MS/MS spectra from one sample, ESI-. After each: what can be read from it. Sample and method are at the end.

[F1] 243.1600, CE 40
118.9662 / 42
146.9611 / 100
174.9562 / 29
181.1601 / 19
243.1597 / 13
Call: [M-H]- of C13H24O4; probably Brassylic acid, O=C(O)CCCCCCCCCCCC(=O)O or a near isomer. Some main peaks are unassigned, so the spectrum may be mixed. The spectrum may be mixed. tR 677 s.

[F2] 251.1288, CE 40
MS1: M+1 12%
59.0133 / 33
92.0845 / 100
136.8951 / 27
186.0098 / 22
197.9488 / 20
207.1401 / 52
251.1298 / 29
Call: Best ion formula, uncertain: C14H19O4-. Some main peaks are unassigned, so the spectrum may be mixed. tR 678 s.

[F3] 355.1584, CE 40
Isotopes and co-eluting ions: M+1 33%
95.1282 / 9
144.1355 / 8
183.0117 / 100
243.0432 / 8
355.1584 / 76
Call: Best ion formula, uncertain: C18H27O5S-. (p = 0.67). tR 682 s.
Chance of each structure for C18H28O5S [M-H]-: CCC(CCCCCCCCC(=O)O)c1ccc(S(=O)(=O)O)cc1 (in silico) 15% | not listed 85%
Peak assignments: 183.0117 = C8H7O3S- | 355.1584 = C18H27O5S- (precursor)

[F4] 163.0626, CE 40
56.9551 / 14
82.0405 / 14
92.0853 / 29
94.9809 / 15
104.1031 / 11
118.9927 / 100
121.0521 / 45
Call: Best ion formula, uncertain: C7H7N4O-. This ion alone may not settle the call. The spectrum may be mixed. tR 684 s.

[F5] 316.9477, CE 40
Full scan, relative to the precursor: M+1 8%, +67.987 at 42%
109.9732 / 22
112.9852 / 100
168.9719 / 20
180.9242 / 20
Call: Likely inorganic or metal-containing ion. (p = 0.65). tR 684 s.

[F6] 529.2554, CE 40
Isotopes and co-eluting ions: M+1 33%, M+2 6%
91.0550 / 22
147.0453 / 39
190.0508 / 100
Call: Best ion formula, uncertain: C28H37N2O8-. (p = 0.87). tR 686 s.
Peak assignments: 91.0550 = C7H7- | 147.0453 = C9H7O2- | 190.0508 = C10H8NO3-

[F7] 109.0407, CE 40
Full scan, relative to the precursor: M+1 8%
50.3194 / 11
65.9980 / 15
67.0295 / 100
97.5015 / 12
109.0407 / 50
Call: C5H5N2O-; most likely C5H6N2O as [M-H]-. No structure assigned. (p = 0.99). tR 696 s.
Chance of each structure for C5H6N2O [M-H]-: 1-Acetylimidazole, CC(=O)n1ccnc1 10% | 2-Methoxypyrazine, COc1cnccn1 4% | not listed 86%
Peak assignments: 65.9980 = C3NO- (loss of C2H5N) | 67.0295 = C3H3N2- (loss of C2H2O) | 109.0407 = C5H5N2O- (precursor)

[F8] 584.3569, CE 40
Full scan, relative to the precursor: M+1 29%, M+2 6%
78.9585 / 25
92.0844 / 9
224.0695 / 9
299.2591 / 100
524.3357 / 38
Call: A weak lead: LPC 18:0;O, C26H54NO8P, [M+HCOO]-. (p = 0.82). tR 701 s.
Peak assignments: 78.9585 = O3P- | 224.0695 = C7H15NO5P- | 299.2591 = C18H35O3- | 524.3357 = C25H51NO8P- (loss of C2H4O2)

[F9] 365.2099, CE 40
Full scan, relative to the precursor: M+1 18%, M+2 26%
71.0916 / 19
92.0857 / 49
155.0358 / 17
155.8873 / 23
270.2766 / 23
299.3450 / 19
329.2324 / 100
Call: Best ion formula, uncertain: C18H34ClO5-. A better scan would help confirm this. Some main peaks are unassigned, so the spectrum may be mixed. tR 701 s.

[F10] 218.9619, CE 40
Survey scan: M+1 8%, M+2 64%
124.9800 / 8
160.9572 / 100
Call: [M-H]- of C8H6Cl2O3; probably 2,4-Dichlorophenoxyacetic acid, O=C(O)COc1ccc(Cl)cc1Cl or a near isomer. Class: Benzene and substituted derivatives. (p = 0.83). tR 703 s.
Chance of each structure for C8H6Cl2O3 [M-H]-: 2,4-Dichlorophenoxyacetic acid, O=C(O)COc1ccc(Cl)cc1Cl 48% | 3,4-dichlorophenoxyacetic acid, O=C(O)COc1ccc(Cl)c(Cl)c1 15% | Dicamba, COc1c(Cl)ccc(Cl)c1C(=O)O 4% | not listed 33%
Peak assignments: 160.9572 = C6H3Cl2O- (loss of C2H2O2)

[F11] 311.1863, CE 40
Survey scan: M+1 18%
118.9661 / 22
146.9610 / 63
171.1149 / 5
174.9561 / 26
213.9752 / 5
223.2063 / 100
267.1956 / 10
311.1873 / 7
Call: C17H27O5-; most likely C17H28O5 as [M-H]-. No structure assigned. Some main peaks are unassigned, so the spectrum may be mixed. tR 707 s.

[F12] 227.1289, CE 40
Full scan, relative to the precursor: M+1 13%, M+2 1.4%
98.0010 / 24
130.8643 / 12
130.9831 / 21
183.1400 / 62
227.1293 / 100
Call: Best ion formula, uncertain: C12H19O4-. This spectrum alone may not be enough to confirm it. (p = 0.80). tR 709 s.
Peak assignments: 98.0010 = C4H2O3-• | 183.1400 = C11H19O2- (loss of CO2) | 227.1293 = C12H19O4- (precursor)

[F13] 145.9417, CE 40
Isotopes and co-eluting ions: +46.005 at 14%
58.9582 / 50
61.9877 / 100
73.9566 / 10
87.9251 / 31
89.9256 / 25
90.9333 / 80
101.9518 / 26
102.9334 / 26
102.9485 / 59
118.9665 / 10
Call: Likely inorganic or metal-containing ion. (p = 0.65). tR 717 s.

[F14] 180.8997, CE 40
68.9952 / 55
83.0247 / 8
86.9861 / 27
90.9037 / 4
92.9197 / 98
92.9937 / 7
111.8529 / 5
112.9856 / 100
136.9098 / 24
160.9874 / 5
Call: Likely inorganic or metal-containing ion. (p = 0.80) The spectrum may be mixed. tR 730 s.

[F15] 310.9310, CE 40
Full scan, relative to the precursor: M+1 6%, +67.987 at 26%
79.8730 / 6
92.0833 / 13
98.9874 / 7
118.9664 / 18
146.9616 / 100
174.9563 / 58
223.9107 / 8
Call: Likely inorganic or metal-containing ion. (p = 0.80). tR 738 s.

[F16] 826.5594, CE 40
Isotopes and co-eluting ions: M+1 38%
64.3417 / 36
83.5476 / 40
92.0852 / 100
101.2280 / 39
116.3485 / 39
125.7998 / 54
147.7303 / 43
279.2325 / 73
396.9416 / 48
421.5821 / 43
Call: Best ion formula, uncertain: C45H81NO10P-. Some main peaks are unassigned, so the spectrum may be mixed. tR 739 s.

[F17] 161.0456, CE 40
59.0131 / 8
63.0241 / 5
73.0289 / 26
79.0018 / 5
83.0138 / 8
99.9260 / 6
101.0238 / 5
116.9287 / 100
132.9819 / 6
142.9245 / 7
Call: Likely inorganic or metal-containing ion. (p = 0.80) The spectrum may be mixed. tR 742 s.

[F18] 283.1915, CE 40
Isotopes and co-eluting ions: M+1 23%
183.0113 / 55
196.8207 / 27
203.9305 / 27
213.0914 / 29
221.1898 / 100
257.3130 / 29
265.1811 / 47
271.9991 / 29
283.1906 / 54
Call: Best ion formula, uncertain: C16H27O4-. tR 753 s.

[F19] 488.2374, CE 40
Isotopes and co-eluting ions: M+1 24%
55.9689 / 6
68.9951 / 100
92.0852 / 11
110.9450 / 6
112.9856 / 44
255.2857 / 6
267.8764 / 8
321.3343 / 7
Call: Best ion formula, uncertain: C23H35N3NaO7-. This ion alone may not settle the call. (p = 0.72). tR 754 s.
Peak assignments: 68.9951 = CH2NaO2- | 112.9856 = C2H2NaO4-

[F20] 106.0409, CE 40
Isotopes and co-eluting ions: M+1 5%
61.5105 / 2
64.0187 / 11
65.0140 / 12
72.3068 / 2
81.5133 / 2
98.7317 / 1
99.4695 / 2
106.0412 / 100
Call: C5H4N3-; most likely C5H5N3 as [M-H]-. No structure assigned. (p = 0.98). tR 755 s.
Chance of each structure for C5H5N3 [M-H]-: 2-(1-aminoethylidene)propanedinitrile, CC(N)=C(C#N)C#N 6% | CC(CC#N)=NC#N (in silico) 5% | not listed 89%
Peak assignments: 64.0187 = C4H2N- (loss of CH2N2) | 65.0140 = C3HN2- (loss of C2H3N) | 106.0412 = C5H4N3- (precursor)

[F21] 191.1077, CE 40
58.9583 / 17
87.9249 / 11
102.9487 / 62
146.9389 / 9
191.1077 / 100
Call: Best ion formula, uncertain: C12H15O2-. The spectrum may be mixed. tR 755 s.

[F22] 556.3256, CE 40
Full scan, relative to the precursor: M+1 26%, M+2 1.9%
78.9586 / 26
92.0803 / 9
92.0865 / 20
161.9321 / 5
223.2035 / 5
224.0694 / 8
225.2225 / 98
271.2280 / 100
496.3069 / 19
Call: A weak lead: LPC 16:0;O, C24H50NO8P, [M+HCOO]-. (p = 0.70). tR 763 s.
Peak assignments: 78.9586 = O3P- | 224.0694 = C7H15NO5P- | 225.2225 = C15H29O- | 271.2280 = C16H31O3-

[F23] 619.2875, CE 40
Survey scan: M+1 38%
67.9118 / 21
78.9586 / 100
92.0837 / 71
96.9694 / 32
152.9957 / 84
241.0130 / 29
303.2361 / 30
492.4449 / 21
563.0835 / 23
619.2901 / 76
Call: Composition C29H48O12P-; not identified further. A better scan would help confirm this. tR 769 s.

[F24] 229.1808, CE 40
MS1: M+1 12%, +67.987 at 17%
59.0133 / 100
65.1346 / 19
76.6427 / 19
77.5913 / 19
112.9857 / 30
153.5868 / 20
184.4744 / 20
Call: Composition C13H25O3-; not identified further. Some main peaks are unassigned, so the spectrum may be mixed. tR 775 s.

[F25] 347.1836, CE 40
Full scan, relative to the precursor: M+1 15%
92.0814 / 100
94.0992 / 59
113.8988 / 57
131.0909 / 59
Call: Best ion formula, uncertain: C18H28NaO5-. This ion alone may not settle the call. Some main peaks are unassigned, so the spectrum may be mixed. tR 775 s.

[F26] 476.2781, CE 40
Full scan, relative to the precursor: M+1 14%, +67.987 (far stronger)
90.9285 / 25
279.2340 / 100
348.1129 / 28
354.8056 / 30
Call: Likely the lipid LPE 18:2 (C23H44NO7P, [M-H]-). (p = 0.81). tR 776 s.
Peak assignments: 279.2340 = C18H31O2-

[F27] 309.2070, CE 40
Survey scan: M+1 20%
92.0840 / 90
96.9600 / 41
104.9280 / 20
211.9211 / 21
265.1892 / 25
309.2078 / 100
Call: Composition C18H29O4-; not identified further. A better scan would help confirm this. Some main peaks are unassigned, so the spectrum may be mixed. tR 780 s.

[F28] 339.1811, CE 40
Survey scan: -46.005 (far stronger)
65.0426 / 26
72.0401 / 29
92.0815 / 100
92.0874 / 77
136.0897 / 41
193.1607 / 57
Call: Best ion formula, uncertain: C18H27O6-. Some main peaks are unassigned, so the spectrum may be mixed. tR 789 s.

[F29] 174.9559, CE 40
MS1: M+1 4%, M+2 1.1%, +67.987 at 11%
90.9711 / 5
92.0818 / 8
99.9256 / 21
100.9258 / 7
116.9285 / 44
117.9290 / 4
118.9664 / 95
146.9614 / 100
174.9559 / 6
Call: Probably not a sample metabolite as such: calcium adduct ion, CaC3H3O6-. (p = 0.89). tR 793 s.

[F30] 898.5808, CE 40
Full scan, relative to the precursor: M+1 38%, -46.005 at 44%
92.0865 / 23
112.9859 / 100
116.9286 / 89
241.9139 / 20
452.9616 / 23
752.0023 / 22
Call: Best ion formula, uncertain: C48H85NO12P-. This ion alone may not settle the call. Some main peaks are unassigned, so the spectrum may be mixed. tR 794 s.

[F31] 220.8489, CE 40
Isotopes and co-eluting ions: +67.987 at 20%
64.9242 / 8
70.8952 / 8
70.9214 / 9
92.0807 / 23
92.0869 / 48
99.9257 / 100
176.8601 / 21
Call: Likely inorganic or metal-containing ion. (p = 0.80). tR 803 s.

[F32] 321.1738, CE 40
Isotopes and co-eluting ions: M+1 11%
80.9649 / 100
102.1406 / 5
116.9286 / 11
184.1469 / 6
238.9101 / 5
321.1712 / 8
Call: Formula candidates: C15H29O5S- (score 0.43, explains 62%). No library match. tR 803 s.

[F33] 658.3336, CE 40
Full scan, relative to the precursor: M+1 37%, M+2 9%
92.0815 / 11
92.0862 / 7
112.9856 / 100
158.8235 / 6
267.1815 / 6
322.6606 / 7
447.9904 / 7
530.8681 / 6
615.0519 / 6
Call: Best ion formula, uncertain: C30H54NNaO11P-. This ion alone may not settle the call. (p = 0.77). tR 808 s.
Peak assignments: 112.9856 = C2H2NaO4- | 267.1815 = C12H27O6-

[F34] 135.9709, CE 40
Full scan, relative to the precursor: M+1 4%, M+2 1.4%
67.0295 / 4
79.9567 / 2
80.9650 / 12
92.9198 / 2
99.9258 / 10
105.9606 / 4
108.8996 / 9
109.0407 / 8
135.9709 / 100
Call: C2H2NO4S-; most likely C2H3NO4S as [M-H]-. No structure assigned. tR 812 s.

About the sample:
Source: Canis lupus familiaris
Acquired on: Thermo Q Exactive Orbitrap
Sample: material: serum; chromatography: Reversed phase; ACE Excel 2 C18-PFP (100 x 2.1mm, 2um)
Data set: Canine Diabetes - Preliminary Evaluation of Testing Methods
